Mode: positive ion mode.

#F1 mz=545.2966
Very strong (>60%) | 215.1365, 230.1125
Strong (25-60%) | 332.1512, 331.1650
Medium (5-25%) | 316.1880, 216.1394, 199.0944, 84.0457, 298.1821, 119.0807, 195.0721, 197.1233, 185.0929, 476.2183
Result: Likely formula C23H40N6O9 ([M+H]+, ion C23H41N6O9+). A better scan would help confirm this. RT 1.8 min.
Peaks: 331.1650 = C13H23N4O6+ | 298.1821 = C19H24NO2+ | 230.1125 = C9H16N3O4+ | 197.1233 = C5H17N4O4+ | 195.0721 = C4H11N4O5+ | 185.0929 = C8H13N2O3+ | 119.0807 = C4H11N2O2+ | 84.0457 = C4H6NO+
Chance of each structure for C23H40N6O9 [M+H]+: CC(C)C(NC(=O)C1CCCN1C(=O)C(NC(=O)C(CCC(N)=O)NC(=O)C(N)C(C)O)C(C)O)C(=O)O (in silico) 14% | not listed 86%

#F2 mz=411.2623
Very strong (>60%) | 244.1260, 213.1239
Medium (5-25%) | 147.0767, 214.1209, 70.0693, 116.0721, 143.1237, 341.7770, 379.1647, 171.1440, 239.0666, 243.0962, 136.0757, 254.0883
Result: Ion formula C20H35N4O5+; adduct and structure open. Class: Polypeptides. RT 1.8 min.
Peaks: 243.0962 = C10H15N2O5+ | 239.0666 = C10H11N2O5+ | 213.1239 = C10H17N2O3+ | 147.0767 = C5H11N2O3+ | 136.0757 = C8H10NO+ | 116.0721 = C5H10NO2+

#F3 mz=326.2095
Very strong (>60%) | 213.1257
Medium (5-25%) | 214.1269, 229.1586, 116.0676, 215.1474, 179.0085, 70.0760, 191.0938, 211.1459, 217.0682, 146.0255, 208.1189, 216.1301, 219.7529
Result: Likely formula C16H27N3O4 ([M+H]+, ion C16H28N3O4+). A better scan would help confirm this. RT 1.8 min.
Peaks: 211.1459 = C11H19N2O2+
Chance of each structure for C16H27N3O4 [M+H]+: Ile-Pro-Pro, CCC(C)C(N)C(=O)N1CCCC1C(=O)N1CCCC1C(=O)O 29% | Leu-Pro-Pro, CC(C)CC(N)C(=O)N1CCCC1C(=O)N1CCCC1C(=O)O 26% | not listed 45%

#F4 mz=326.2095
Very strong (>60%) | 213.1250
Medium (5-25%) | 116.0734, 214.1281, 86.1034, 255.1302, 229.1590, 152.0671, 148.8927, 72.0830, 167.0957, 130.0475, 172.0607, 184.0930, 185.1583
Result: Best ion formula, uncertain: C16H28N3O4+. RT 1.9 min.
Peaks: 172.0607 = C7H10NO4+ | 152.0671 = C3H10N3O4+
Chance of each structure for C16H27N3O4 [M+H]+: Ile-Pro-Pro, CCC(C)C(N)C(=O)N1CCCC1C(=O)N1CCCC1C(=O)O 38% | Leu-Pro-Pro, CC(C)CC(N)C(=O)N1CCCC1C(=O)N1CCCC1C(=O)O 8% | not listed 54%

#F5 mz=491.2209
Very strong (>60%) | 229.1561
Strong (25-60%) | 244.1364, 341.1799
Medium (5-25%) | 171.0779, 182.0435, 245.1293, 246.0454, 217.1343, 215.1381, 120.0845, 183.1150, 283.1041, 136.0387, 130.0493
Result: Likely formula C20H34N4O8S ([M+H]+, ion C20H35N4O8S+). A better scan would help confirm this. RT 1.9 min.
Peaks: 244.1364 = C12H22NO2S+ | 215.1381 = C10H19N2O3+ | 183.1150 = C14H15+ | 182.0435 = C8H8NO4+ | 171.0779 = C7H11N2O3+ | 136.0387 = C7H6NO2+ | 130.0493 = C5H8NO3+ | 120.0845 = C5H14NS+

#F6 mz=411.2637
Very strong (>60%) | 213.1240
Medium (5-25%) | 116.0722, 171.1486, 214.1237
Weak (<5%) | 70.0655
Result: Likely CC(C)C(N)C(=O)NC(C(=O)N1CCCC1C(=O)N1CCCC1C(=O)O)C(C)C or a close isomer (C20H34N4O5, [M+H]+). RT 1.9 min.
Peaks: 214.1237 = C14H16NO+ | 213.1240 = C10H17N2O3+ | 171.1486 = C9H19N2O+ | 116.0722 = C5H10NO2+ | 70.0655 = C4H8N+
Chance of each structure for C20H34N4O5 [M+H]+: CC(C)C(N)C(=O)NC(C(=O)N1CCCC1C(=O)N1CCCC1C(=O)O)C(C)C 77% | not listed 23%

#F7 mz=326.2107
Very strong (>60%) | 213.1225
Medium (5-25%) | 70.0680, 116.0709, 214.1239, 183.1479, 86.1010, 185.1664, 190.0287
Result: [M+H]+ of C16H27N3O4; a weak lead is Ile-Pro-Pro, CCC(C)C(N)C(=O)N1CCCC1C(=O)N1CCCC1C(=O)O or something close to it. Class: Polypeptides. RT 2.0 min.
Peaks: 213.1225 = C10H17N2O3+ | 185.1664 = C10H21N2O+ | 183.1479 = C10H19N2O+ | 116.0709 = C5H10NO2+
Chance of each structure for C16H27N3O4 [M+H]+: Ile-Pro-Pro, CCC(C)C(N)C(=O)N1CCCC1C(=O)N1CCCC1C(=O)O 32% | Leu-Pro-Pro, CC(C)CC(N)C(=O)N1CCCC1C(=O)N1CCCC1C(=O)O 26% | not listed 42%

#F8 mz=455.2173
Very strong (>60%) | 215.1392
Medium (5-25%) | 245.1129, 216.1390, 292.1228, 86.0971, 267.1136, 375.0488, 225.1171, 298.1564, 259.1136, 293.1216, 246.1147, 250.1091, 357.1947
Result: Likely formula C20H30N4O8 ([M+H]+, ion C20H31N4O8+). A better scan would help confirm this. RT 2.0 min.
Peaks: 298.1564 = C17H20N3O2+ | 250.1091 = C13H16NO4+ | 245.1129 = C10H17N2O5+ | 225.1171 = C6H17N4O5+ | 216.1390 = C14H18NO+ | 215.1392 = C10H19N2O3+ | 86.0971 = C5H12N+
Chance of each structure for C20H30N4O8 [M+H]+: CC(C)C(NC(=O)C1CCCN1C(=O)C(CCC(=O)O)NC(=O)C1CCC(=O)N1)C(=O)O (in silico) 18% | not listed 82%

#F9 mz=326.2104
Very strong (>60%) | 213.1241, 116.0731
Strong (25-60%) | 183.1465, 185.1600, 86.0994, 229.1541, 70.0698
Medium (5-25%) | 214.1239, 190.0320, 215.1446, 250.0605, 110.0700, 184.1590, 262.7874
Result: Best ion formula, uncertain: C16H28N3O4+. RT 2.0 min.

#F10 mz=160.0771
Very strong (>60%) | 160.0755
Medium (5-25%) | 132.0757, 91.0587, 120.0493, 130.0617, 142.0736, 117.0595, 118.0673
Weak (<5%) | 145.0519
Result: Best ion formula, uncertain: C10H10NO+. A better scan would help confirm this. RT 2.0 min.

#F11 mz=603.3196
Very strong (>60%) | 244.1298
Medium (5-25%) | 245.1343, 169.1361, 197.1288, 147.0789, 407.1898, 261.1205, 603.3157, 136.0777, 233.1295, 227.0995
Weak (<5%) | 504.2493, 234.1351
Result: Likely CC(C)C(N)C(=O)N1CCCC1C(=O)NC(Cc1ccc(O)cc1)C(=O)N1CCCC1C(=O)NC(CCC(N)=O)C(=O)O or a close isomer (C29H42N6O8, [M+H]+). RT 2.0 min.
Peaks: 603.3157 = C29H43N6O8+ precursor | 504.2493 = C24H34N5O7+ (C5H9NO lost) | 244.1298 = C10H18N3O4+ | 233.1295 = C13H17N2O2+ | 227.0995 = C5H15N4O6+ | 197.1288 = C10H17N2O2+
Chance of each structure for C29H42N6O8 [M+H]+: CC(C)C(N)C(=O)N1CCCC1C(=O)NC(Cc1ccc(O)cc1)C(=O)N1CCCC1C(=O)NC(CCC(N)=O)C(=O)O 76% | not listed 24%

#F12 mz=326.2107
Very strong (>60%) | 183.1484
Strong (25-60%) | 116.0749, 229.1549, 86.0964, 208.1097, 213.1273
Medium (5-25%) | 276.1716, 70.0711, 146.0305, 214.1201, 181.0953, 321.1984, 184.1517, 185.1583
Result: Best ion formula, uncertain: C16H28N3O4+. A better scan would help confirm this. RT 2.0 min.
Peaks: 276.1716 = C15H22N3O2+ (CH6O2 lost) | 229.1549 = C11H21N2O3+ (C5H7NO lost) | 213.1273 = C15H17O+ | 183.1484 = C10H19N2O+ | 181.0953 = C9H13N2O2+ | 86.0964 = C5H12N+
Chance of each structure for C16H27N3O4 [M+H]+: Ile-Pro-Pro, CCC(C)C(N)C(=O)N1CCCC1C(=O)N1CCCC1C(=O)O 20% | Leu-Pro-Pro, CC(C)CC(N)C(=O)N1CCCC1C(=O)N1CCCC1C(=O)O 19% | not listed 61%

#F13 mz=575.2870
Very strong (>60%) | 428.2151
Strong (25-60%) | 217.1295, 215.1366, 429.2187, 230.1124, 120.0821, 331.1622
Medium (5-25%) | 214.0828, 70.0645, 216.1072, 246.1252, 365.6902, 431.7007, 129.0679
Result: Likely NC(=O)CCC(NC(=O)C1CCCN1C(=O)C1CCCN1C(=O)C(N)Cc1ccccc1)C(=O)NC(CO)C(=O)O or a close isomer (C27H38N6O8, [M+H]+). A better scan would help confirm this. RT 2.1 min.
Peaks: 230.1124 = C9H16N3O4+ | 217.1295 = C8H17N4O3+ | 216.1072 = C7H14N5O3+ | 214.0828 = C8H12N3O4+ | 120.0821 = C8H10N+ | 70.0645 = C4H8N+
Chance of each structure for C27H38N6O8 [M+H]+: NC(=O)CCC(NC(=O)C1CCCN1C(=O)C1CCCN1C(=O)C(N)Cc1ccccc1)C(=O)NC(CO)C(=O)O 71% | not listed 29%

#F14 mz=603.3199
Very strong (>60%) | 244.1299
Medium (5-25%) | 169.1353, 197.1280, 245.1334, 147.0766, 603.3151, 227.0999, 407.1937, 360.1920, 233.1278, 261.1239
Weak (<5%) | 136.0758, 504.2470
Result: Likely CC(C)C(N)C(=O)N1CCCC1C(=O)NC(Cc1ccc(O)cc1)C(=O)N1CCCC1C(=O)NC(CCC(N)=O)C(=O)O or a close isomer (C29H42N6O8, [M+H]+). Class: Polypeptides. RT 2.1 min.
Peaks: 603.3151 = C29H43N6O8+ precursor | 504.2470 = C24H34N5O7+ (C5H9NO lost) | 261.1239 = C14H17N2O3+ | 244.1299 = C10H18N3O4+ | 233.1278 = C13H17N2O2+ | 197.1280 = C10H17N2O2+ | 169.1353 = C9H17N2O+ | 147.0766 = C5H11N2O3+ | 136.0758 = C8H10NO+
Chance of each structure for C29H42N6O8 [M+H]+: CC(C)C(N)C(=O)N1CCCC1C(=O)NC(Cc1ccc(O)cc1)C(=O)N1CCCC1C(=O)NC(CCC(N)=O)C(=O)O 78% | not listed 22%

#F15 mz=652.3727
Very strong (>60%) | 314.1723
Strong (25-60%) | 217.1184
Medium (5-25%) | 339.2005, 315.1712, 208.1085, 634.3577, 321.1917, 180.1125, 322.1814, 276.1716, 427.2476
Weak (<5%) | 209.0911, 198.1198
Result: Likely formula C30H49N7O9 ([M+H]+, ion C30H50N7O9+). Class: Polypeptides. RT 2.1 min.
Peaks: 634.3577 = C30H48N7O8+ (H2O lost) | 209.0911 = C10H13N2O3+ | 208.1085 = C10H14N3O2+ | 180.1125 = C9H14N3O+
Chance of each structure for C30H49N7O9 [M+H]+: CC(C)CC(NC(=O)C1CCCN1C(=O)C(N)CCC(N)=O)C(=O)N1CCCC1C(=O)N1CCCC1C(=O)NC(C(=O)O)C(C)O (in silico) 13% | not listed 87%

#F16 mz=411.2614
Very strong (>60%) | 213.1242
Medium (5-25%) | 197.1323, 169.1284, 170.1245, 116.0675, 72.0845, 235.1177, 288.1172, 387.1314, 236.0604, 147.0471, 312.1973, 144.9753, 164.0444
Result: Likely formula C20H34N4O5 ([M+H]+, ion C20H35N4O5+). RT 2.1 min.
Peaks: 235.1177 = C11H15N4O2+ | 213.1242 = C10H17N2O3+ | 197.1323 = C15H17+ | 164.0444 = C7H6N3O2+
Chance of each structure for C20H34N4O5 [M+H]+: CC(C)C(N)C(=O)NC(C(=O)N1CCCC1C(=O)N1CCCC1C(=O)O)C(C)C 38% | CC(C)C(N)C(=O)N1CCCC1C(=O)OC(=O)C1CCCN1C(=O)C(N)C(C)C 9% | not listed 53%

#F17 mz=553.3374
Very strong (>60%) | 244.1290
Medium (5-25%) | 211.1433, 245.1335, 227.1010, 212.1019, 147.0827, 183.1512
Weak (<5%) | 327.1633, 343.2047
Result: [M+H]+ of C26H44N6O7; a weak lead is CC(C)CC(N)C(=O)N1CCCC1C(=O)NC(C(=O)N1CCCC1C(=O)NC(CCC(N)=O)C(=O)O)C(C)C or something close to it. RT 2.1 min.
Peaks: 244.1290 = C10H18N3O4+ | 212.1019 = C9H14N3O3+ | 211.1433 = C11H19N2O2+ | 183.1512 = C10H19N2O+
Chance of each structure for C26H44N6O7 [M+H]+: CC(C)CC(N)C(=O)N1CCCC1C(=O)NC(C(=O)N1CCCC1C(=O)NC(CCC(N)=O)C(=O)O)C(C)C 43% | CCC(C)C(N)C(=O)N1CCCC1C(=O)NC(C(=O)N1CCCC1C(=O)NC(CCC(N)=O)C(=O)O)C(C)C (in silico) 7% | not listed 50%

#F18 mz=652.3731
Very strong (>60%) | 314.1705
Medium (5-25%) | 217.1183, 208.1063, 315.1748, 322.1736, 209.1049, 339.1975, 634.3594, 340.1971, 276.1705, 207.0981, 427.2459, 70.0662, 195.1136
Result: Likely formula C30H49N7O9 ([M+H]+, ion C30H50N7O9+). RT 2.1 min.
Peaks: 634.3594 = C30H48N7O8+ (H2O lost) | 276.1705 = C15H22N3O2+ | 195.1136 = C10H15N2O2+ | 70.0662 = C4H8N+
Chance of each structure for C30H49N7O9 [M+H]+: CC(C)CC(NC(=O)C1CCCN1C(=O)C(N)CCC(N)=O)C(=O)N1CCCC1C(=O)N1CCCC1C(=O)NC(C(=O)O)C(C)O (in silico) 13% | not listed 87%

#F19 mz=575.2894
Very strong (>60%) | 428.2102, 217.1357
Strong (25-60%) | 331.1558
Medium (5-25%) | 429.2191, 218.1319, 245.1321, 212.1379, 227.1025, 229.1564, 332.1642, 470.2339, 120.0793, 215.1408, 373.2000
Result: [M+H]+ of C27H38N6O8; a weak lead is NC(=O)CCC(NC(=O)C1CCCN1C(=O)C1CCCN1C(=O)C(N)Cc1ccccc1)C(=O)NC(CO)C(=O)O or something close to it. A better scan would help confirm this. RT 2.1 min.
Peaks: 470.2339 = C25H32N3O6+ | 429.2191 = C20H33N2O8+ | 245.1321 = C19H17+ | 217.1357 = C13H17N2O+ | 120.0793 = C8H10N+
Chance of each structure for C27H38N6O8 [M+H]+: NC(=O)CCC(NC(=O)C1CCCN1C(=O)C1CCCN1C(=O)C(N)Cc1ccccc1)C(=O)NC(CO)C(=O)O 59% | not listed 41%

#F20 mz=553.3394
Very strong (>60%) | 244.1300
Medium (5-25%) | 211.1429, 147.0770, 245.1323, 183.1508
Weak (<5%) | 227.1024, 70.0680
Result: [M+H]+ of C26H44N6O7; a weak lead is CC(C)CC(N)C(=O)N1CCCC1C(=O)NC(C(=O)N1CCCC1C(=O)NC(CCC(N)=O)C(=O)O)C(C)C or something close to it. RT 2.1 min.
Peaks: 244.1300 = C10H18N3O4+ | 211.1429 = C11H19N2O2+ | 183.1508 = C10H19N2O+ | 147.0770 = C5H11N2O3+
Chance of each structure for C26H44N6O7 [M+H]+: CC(C)CC(N)C(=O)N1CCCC1C(=O)NC(C(=O)N1CCCC1C(=O)NC(CCC(N)=O)C(=O)O)C(C)C 51% | CCC(C)C(N)C(=O)N1CCCC1C(=O)NC(C(=O)N1CCCC1C(=O)NC(CCC(N)=O)C(=O)O)C(C)C (in silico) 4% | not listed 45%

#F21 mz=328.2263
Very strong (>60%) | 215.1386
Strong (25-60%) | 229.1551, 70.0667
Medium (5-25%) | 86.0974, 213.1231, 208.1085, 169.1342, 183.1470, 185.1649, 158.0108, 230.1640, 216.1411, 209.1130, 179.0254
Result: [M+H]+ of C16H29N3O4; a weak lead is CCC(C)C(NC(=O)C1CCCN1C(=O)C(N)C(C)C)C(=O)O or something close to it. RT 2.1 min.
Peaks: 230.1640 = C14H20N3+ (C2H10O4 lost) | 229.1551 = C11H21N2O3+ (C5H9NO lost) | 215.1386 = C10H19N2O3+ | 213.1231 = C10H17N2O3+ | 185.1649 = C10H21N2O+ | 183.1470 = C10H19N2O+ | 169.1342 = C9H17N2O+ | 86.0974 = C5H12N+ | 70.0667 = C4H8N+
Chance of each structure for C16H29N3O4 [M+H]+: Ile-Pro-Val, CCC(C)C(N)C(=O)N1CCCC1C(=O)NC(C(=O)O)C(C)C 30% | Diprotin B, CC(C)CC(NC(=O)C1CCCN1C(=O)C(N)C(C)C)C(=O)O 11% | Leu-Pro-Val, CC(C)CC(N)C(=O)N1CCCC1C(=O)NC(C(=O)O)C(C)C 7% | CCC(C)C(NC(=O)C1CCCN1C(=O)C(N)C(C)C)C(=O)O 5% | not listed 47%

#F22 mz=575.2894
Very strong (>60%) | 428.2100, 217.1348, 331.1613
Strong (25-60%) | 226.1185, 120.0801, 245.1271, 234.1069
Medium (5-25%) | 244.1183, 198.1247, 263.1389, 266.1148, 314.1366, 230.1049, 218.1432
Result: [M+H]+ of C27H38N6O8; a weak lead is NC(=O)CCC(NC(=O)C1CCCN1C(=O)C1CCCN1C(=O)C(N)Cc1ccccc1)C(=O)NC(CO)C(=O)O or something close to it. A better scan would help confirm this. RT 2.2 min.
Peaks: 263.1389 = C14H19N2O3+ | 234.1069 = C8H16N3O5+ | 226.1185 = C10H16N3O3+ | 217.1348 = C13H17N2O+ | 198.1247 = C9H16N3O2+ | 120.0801 = C8H10N+
Chance of each structure for C27H38N6O8 [M+H]+: NC(=O)CCC(NC(=O)C1CCCN1C(=O)C1CCCN1C(=O)C(N)Cc1ccccc1)C(=O)NC(CO)C(=O)O 61% | not listed 39%

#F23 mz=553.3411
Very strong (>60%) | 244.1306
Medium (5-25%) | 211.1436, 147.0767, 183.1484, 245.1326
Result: [M+H]+ of C26H44N6O7; a weak lead is CC(C)CC(N)C(=O)N1CCCC1C(=O)NC(C(=O)N1CCCC1C(=O)NC(CCC(N)=O)C(=O)O)C(C)C or something close to it. RT 2.2 min.
Peaks: 211.1436 = C11H19N2O2+ | 183.1484 = C10H19N2O+ | 147.0767 = C5H11N2O3+
Chance of each structure for C26H44N6O7 [M+H]+: CC(C)CC(N)C(=O)N1CCCC1C(=O)NC(C(=O)N1CCCC1C(=O)NC(CCC(N)=O)C(=O)O)C(C)C 54% | CCC(C)C(N)C(=O)N1CCCC1C(=O)NC(C(=O)N1CCCC1C(=O)NC(CCC(N)=O)C(=O)O)C(C)C (in silico) 7% | not listed 39%

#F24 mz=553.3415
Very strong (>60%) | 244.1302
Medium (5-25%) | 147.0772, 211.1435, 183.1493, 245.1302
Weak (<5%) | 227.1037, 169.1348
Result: Best ion formula, uncertain: C26H45N6O7+. A better scan would help confirm this. RT 2.2 min.
Peaks: 244.1302 = C10H18N3O4+ | 211.1435 = C11H19N2O2+ | 183.1493 = C10H19N2O+ | 169.1348 = C9H17N2O+ | 147.0772 = C5H11N2O3+

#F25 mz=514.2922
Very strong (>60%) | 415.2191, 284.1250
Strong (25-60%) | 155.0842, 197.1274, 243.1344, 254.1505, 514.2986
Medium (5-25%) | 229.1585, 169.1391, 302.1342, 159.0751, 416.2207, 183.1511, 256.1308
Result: Likely formula C23H39N5O8 ([M+H]+, ion C23H40N5O8+). A better scan would help confirm this. RT 2.2 min.
Peaks: 415.2191 = C18H31N4O7+ (C5H9NO lost) | 302.1342 = C12H20N3O6+ | 284.1250 = C12H18N3O5+ | 254.1505 = C12H20N3O3+ | 243.1344 = C11H19N2O4+ | 229.1585 = C16H21O+ | 197.1274 = C10H17N2O2+ | 183.1511 = C10H19N2O+ | 155.0842 = C12H11+

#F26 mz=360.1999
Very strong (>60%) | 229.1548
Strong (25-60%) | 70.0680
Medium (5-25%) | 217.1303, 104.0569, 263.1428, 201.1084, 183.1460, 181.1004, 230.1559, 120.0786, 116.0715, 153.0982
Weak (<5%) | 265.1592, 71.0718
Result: Best ion formula, uncertain: C16H30N3O4S+. A better scan would help confirm this. RT 2.2 min.
Peaks: 265.1592 = C11H25N2O3S+ (C5H5NO lost) | 263.1428 = C11H23N2O3S+ (C5H7NO lost) | 229.1548 = C11H21N2O3+ | 116.0715 = C5H10NO2+
Chance of each structure for C16H29N3O4S [M+H]+: Met-Pro-Ile, CCC(C)C(NC(=O)C1CCCN1C(=O)C(N)CCSC)C(=O)O 12% | CSCCC(N)C(=O)N1CCC(C(=O)NC(C(=O)O)C(C)C)CC1 8% | Met-Pro-Leu, CSCCC(N)C(=O)N1CCCC1C(=O)NC(CC(C)C)C(=O)O 6% | not listed 74%

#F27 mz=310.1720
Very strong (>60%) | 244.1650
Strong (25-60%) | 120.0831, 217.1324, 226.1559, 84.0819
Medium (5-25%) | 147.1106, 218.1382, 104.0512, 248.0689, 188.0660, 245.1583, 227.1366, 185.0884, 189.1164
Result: Best ion formula, uncertain: C19H21FN3+. A better scan would help confirm this. Some main peaks are unassigned, so the spectrum may be mixed. RT 2.3 min.

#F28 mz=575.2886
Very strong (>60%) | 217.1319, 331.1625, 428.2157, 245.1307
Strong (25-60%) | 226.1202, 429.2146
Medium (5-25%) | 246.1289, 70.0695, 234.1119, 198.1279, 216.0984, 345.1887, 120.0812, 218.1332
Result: [M+H]+ of C27H38N6O8; a weak lead is NC(=O)CCC(NC(=O)C1CCCN1C(=O)C1CCCN1C(=O)C(N)Cc1ccccc1)C(=O)NC(CO)C(=O)O or something close to it. A better scan would help confirm this. RT 2.3 min.
Peaks: 429.2146 = C22H29N4O5+ | 246.1289 = C18H16N+ | 234.1119 = C13H16NO3+ | 216.0984 = C8H14N3O4+ | 198.1279 = C14H16N+ | 120.0812 = C8H10N+
Chance of each structure for C27H38N6O8 [M+H]+: NC(=O)CCC(NC(=O)C1CCCN1C(=O)C1CCCN1C(=O)C(N)Cc1ccccc1)C(=O)NC(CO)C(=O)O 54% | not listed 46%

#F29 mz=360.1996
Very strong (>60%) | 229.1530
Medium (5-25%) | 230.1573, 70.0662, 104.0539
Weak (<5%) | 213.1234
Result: Best ion formula, uncertain: C16H30N3O4S+. A better scan would help confirm this. RT 2.3 min.
Peaks: 229.1530 = C11H21N2O3+ | 213.1234 = C10H17N2O3+ | 104.0539 = C4H10NS+ | 70.0662 = C4H8N+
Chance of each structure for C16H29N3O4S [M+H]+: Met-Pro-Ile, CCC(C)C(NC(=O)C1CCCN1C(=O)C(N)CCSC)C(=O)O 19% | CSCCC(N)C(=O)N1CCC(C(=O)NC(C(=O)O)C(C)C)CC1 12% | Met-Pro-Leu, CSCCC(N)C(=O)N1CCCC1C(=O)NC(CC(C)C)C(=O)O 3% | not listed 66%

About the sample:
Source: Pseudomonas aeruginosa
Acquired on: microTOF LC
Study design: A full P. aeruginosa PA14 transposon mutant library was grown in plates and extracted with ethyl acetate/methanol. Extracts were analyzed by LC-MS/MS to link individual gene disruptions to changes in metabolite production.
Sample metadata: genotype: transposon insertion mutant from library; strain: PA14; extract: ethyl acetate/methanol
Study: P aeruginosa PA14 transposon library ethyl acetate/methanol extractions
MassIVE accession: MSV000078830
